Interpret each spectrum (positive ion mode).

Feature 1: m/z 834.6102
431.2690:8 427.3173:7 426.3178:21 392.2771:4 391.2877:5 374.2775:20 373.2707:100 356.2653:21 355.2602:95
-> Ion formula C48H84NO10+; adduct and structure open. Retention 300 s.

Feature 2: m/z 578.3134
576.3316:16 562.3116:10 545.3041:11 544.3117:25 544.2860:24 543.2972:27 542.2931:75 538.2614:18 526.2749:13 525.2785:10 524.2752:15 505.3382:10 504.3040:12[C25H46NO7S+ loss of C4H3Na] 253.1870:12 173.9881:9 148.0049:100[C2H7NNaO3S+] 142.9407:16[C2NaO4S+] 126.0213:14[C2H8NO3S+]
-> Ion C29H49NNaO7S+, likely [M+Na]+ of C29H49NO7S; structure open. Likely class: Steroids and steroid derivatives. This scan alone may not settle the call. Retention 301 s.

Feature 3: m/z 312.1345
267.1310:14 266.1286:38[C16H16N3O+ loss of CH2O2] 248.1180:14[C16H14N3+ loss of CH2O2 + H2O] 214.0694:8 213.0628:20 186.0795:7 185.0712:100[C11H9N2O+ loss of C6H9NO2] 167.0618:23[C11H7N2+ loss of C6H11NO3]
-> Tentatively CC(C)C(NC(=O)c1cc2c(cn1)[nH]c1ccccc12)C(=O)O (C17H17N3O3, [M+H]+). Retention 312 s.
Candidates for C17H17N3O3 [M+H]+, with the chance of each: CC(C)C(NC(=O)c1cc2c(cn1)[nH]c1ccccc12)C(=O)O: 57%; CC(C)C(NC(=O)c1nccc2c1[nH]c1ccccc12)C(=O)O (in silico): 5%; other: 38%

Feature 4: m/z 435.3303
435.3320:100[C24H43N4O3+ (precursor)] 418.3031:14 376.2857:32[C23H38NO3+ loss of CH5N3] 376.2448:12 175.1201:48[C6H15N4O2+] 158.0912:45 138.0500:10 137.0463:78[C5H5N4O+] 135.1234:9[C4H15N4O+] 133.1028:10 130.0949:10 121.1018:23[C9H13+] 116.0699:37[C5H10NO2+] 115.0885:10 112.0870:15[C5H10N3+] 107.0814:10[C3H11N2O2+] 105.0737:9 95.0885:12
-> A weak lead: FA 18:3 amide of arginine, C24H42N4O3, [M+H]+. Retention 315 s.

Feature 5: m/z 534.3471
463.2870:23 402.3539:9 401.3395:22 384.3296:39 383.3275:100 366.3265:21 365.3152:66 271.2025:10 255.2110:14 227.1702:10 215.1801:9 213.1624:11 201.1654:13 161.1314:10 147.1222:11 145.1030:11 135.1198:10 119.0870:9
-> Ion formula C27H52NO7S+; adduct and structure open. This scan alone may not settle the call. Retention 330 s.

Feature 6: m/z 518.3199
464.2831:7 462.2650:6 460.2515:7 459.2491:43[C21H41NaO7P+ loss of C3H9N] 337.2607:7 314.2778:21 314.2424:6 313.2730:100[C19H37O3+] 257.2506:8 239.2332:7 208.0658:8 184.0752:63 147.1204:6 146.9841:100[C4H4O4P+] 126.0246:9 125.0019:7 109.1049:6 104.1134:7
-> A weak lead: LPC 16:0, C24H50NO7P, [M+Na]+. Retention 349 s.

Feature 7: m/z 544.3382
542.3977:6 485.2715:17 485.2356:10 485.1929:8 423.2868:9[C21H44O6P+ loss of C7H7NO] 423.2188:8 340.2679:7 339.2908:26[C21H39O3+] 187.1384:6 184.0733:100[C5H15NO4P+] 175.1244:6 163.1554:7 156.0770:11 146.9839:34[C4H4O4P+] 142.9149:6 125.0039:8 110.0738:8 104.1100:28
-> Best ion formula, uncertain: C28H51NO7P+. This scan alone may not settle the call. Retention 359 s.

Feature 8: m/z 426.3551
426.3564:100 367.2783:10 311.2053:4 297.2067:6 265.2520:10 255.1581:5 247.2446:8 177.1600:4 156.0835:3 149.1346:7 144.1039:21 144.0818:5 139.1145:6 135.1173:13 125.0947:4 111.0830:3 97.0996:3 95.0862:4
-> Ion formula C25H48NO4+; adduct and structure open. Retention 363 s.

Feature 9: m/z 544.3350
544.3340:9[C26H52NNaO7P+ (precursor)] 487.2791:8[C23H45NaO7P+ loss of C3H7N] 486.2606:21[C22H42NNaO7P+ loss of C4H10] 485.2659:100[C23H43NaO7P+ loss of C3H9N] 485.1516:11 459.2361:9 441.2305:7 412.2752:6 340.2835:7 339.2764:22 184.0699:16 184.0434:6 164.9909:10 146.9827:26[C2H5NaO4P+] 142.9408:63 136.0793:8 105.0904:8[C5H13O2+] 104.1072:35[C5H14NO+]
-> Probably LPC 18:1, C26H52NO7P, as [M+Na]+. Retention 367 s.

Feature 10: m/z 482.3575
480.3391:15 480.3005:7 464.2834:8 443.2513:9 423.2240:7 339.2736:8 309.3001:6 308.2898:15 240.1001:21[C8H19NO5P+] 185.0721:13 184.0748:100 181.0270:15[C5H10O5P+] 161.1407:8 159.1142:6 125.0028:20 107.0774:6 104.1115:60 98.9862:6
-> Ion C24H53NO6P+, likely [M+H]+ of C24H52NO6P; structure open. Likely class: Glycerophospholipids. This scan alone may not settle the call. Retention 369 s.

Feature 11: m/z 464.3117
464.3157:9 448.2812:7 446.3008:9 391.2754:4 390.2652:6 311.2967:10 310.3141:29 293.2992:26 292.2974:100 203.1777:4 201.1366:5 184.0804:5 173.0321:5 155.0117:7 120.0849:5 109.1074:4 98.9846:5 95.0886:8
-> Ion formula C23H47NO6P+; adduct and structure open. This scan alone may not settle the call. Retention 372 s.

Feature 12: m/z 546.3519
546.3450:10 544.2392:6 488.2867:13 487.2796:52[C23H45NaO7P+ loss of C3H9N] 342.3063:23 341.3048:95[C21H41O3+] 285.2820:6 267.2624:5 184.0703:4 147.9856:5 146.9829:100[C2H5NaO4P+] 109.1059:5
-> Probably LPC 18:0, C26H54NO7P, as [M+Na]+. Retention 380 s.

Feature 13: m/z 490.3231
486.3700:6 448.2827:41[C20H44NNaO6P+ loss of C3H6] 447.2829:100[C21H45NaO6P+ loss of C2H5N] 447.1524:6 446.2774:9 445.2483:13 445.2318:10 430.2788:6 429.2801:14 367.3141:25 319.1960:6 305.1250:8 176.9955:42 146.0022:10 145.9483:7 125.0936:6[C6H14NaO+] 113.0811:6 112.0924:6
-> Probably LPE O-18:0, C23H50NO6P, as [M+Na]+. This scan alone may not settle the call. Retention 391 s.

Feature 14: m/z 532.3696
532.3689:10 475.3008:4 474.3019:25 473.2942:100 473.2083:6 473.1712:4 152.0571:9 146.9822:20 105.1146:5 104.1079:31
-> Ion formula C26H56NNaO6P+; adduct and structure open. This scan alone may not settle the call. Much of the strong signal is not assigned to this ion. Retention 394 s.

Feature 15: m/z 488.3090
448.2894:9 447.2843:17 446.2655:32 445.2609:100 445.1837:9 427.2505:8 365.3065:9 347.2947:6[C21H40NaO2+ loss of C2H8NO4P] 176.9944:85 145.9750:9 120.9676:11[C2H2O4P+] 114.9998:6 111.1175:5[C8H15+] 97.0313:6
-> A weak lead: LPE O-18:1, C23H48NO6P, [M+Na]+. Retention 395 s.

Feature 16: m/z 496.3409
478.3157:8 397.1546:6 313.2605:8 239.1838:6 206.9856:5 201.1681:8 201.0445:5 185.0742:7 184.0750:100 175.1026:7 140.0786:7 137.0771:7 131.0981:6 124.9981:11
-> Best ion formula, uncertain: C24H51NO7P+. Retention 410 s.

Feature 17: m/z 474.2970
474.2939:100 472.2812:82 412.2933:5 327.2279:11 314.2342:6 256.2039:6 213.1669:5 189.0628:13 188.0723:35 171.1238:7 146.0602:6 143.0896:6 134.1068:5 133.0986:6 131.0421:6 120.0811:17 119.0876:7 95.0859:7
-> Fragments with one fitting formula: 120.0811 C8H10N+, 95.0859 C7H11+. Possible markers: 120.0811 (phenylalanine immonium). Retention 437 s.

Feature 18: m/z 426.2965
426.2996:100[C25H41NNaO3+ (precursor)] 424.3333:8 423.3114:4 376.2947:4 322.3291:4 189.0748:12 189.0585:9 188.0703:62[C11H10NO2+] 188.0348:4 166.0922:8 143.0624:5 137.1371:3 120.0840:19 115.0501:4 110.1088:4 103.0538:4[C8H7+]
-> A weak lead: FA 16:0 amide of phenylalanine, C25H41NO3, [M+Na]+. Retention 447 s.

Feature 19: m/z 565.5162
266.2550:18 265.2505:100 248.2439:13 247.2430:81[C18H31+] 191.1807:17[C14H23+] 181.1543:14 177.1657:21 163.1494:29[C12H19+] 153.1284:25[C10H17O+] 149.1340:42[C11H17+] 139.1139:21 135.1190:52 123.1182:15[C9H15+] 121.1026:40[C9H13+] 111.1192:19 109.1020:13[C8H13+] 107.0865:19[C8H11+] 95.0877:23
-> Ion formula C36H69O4+; adduct and structure open. Likely class: Fatty Acyls. Retention 457 s.

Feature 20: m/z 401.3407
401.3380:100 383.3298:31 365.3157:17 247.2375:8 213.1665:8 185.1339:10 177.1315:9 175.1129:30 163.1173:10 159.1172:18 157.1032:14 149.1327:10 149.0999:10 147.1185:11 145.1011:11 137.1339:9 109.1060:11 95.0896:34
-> Fragments with one fitting formula: 159.1172 C12H15+, 149.1327 C11H17+, 145.1011 C11H13+, 137.1339 C10H17+. Retention 481 s.

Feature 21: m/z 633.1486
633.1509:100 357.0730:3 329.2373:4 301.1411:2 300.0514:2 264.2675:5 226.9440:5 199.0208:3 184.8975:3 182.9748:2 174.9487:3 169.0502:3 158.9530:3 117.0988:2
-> Reads as siloxane background ion. This scan alone may not settle the call. Retention 488 s.

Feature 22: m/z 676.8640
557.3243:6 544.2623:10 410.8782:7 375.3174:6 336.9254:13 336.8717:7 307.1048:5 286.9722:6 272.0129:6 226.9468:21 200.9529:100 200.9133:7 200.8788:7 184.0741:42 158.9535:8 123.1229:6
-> Reads as inorganic or metal-containing ion. Retention 505 s.

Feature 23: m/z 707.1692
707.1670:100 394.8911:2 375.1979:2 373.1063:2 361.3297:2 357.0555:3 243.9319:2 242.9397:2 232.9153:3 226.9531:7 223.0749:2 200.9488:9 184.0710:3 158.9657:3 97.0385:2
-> Reads as siloxane background ion. This scan alone may not settle the call. Retention 515 s.

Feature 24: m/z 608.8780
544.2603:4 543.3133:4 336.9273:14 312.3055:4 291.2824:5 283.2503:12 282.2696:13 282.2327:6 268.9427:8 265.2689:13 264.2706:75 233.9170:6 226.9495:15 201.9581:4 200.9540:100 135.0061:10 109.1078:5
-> Reads as inorganic or metal-containing ion. This scan alone may not settle the call. Retention 536 s.

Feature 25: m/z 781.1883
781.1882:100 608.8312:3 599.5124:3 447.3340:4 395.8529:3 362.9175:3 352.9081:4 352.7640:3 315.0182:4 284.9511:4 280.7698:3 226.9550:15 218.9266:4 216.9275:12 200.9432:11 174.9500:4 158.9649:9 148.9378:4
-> Reads as siloxane background ion. This scan alone may not settle the call. Retention 538 s.

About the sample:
Source given for the study: animalia
MS platform: maXis
Preparation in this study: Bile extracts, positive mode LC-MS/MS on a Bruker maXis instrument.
Material: bile
Method: positive mode LC-MS/MS, maXis
Data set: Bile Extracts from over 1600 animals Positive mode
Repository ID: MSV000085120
